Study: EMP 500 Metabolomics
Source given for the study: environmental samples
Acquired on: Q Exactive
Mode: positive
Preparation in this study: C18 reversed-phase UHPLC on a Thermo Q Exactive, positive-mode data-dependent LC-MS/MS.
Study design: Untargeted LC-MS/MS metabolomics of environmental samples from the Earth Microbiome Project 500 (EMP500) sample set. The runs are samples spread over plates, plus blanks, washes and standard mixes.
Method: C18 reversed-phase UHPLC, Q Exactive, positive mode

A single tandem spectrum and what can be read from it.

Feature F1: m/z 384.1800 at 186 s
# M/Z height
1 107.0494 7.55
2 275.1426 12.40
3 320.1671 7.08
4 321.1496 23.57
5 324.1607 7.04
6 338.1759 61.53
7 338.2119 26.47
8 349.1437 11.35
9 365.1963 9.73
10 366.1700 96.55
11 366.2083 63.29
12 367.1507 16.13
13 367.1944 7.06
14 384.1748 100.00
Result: Losses from the precursor: H2O to 366.1700, H2O + NH3 to 349.1437, CH2O2 to 338.1759.
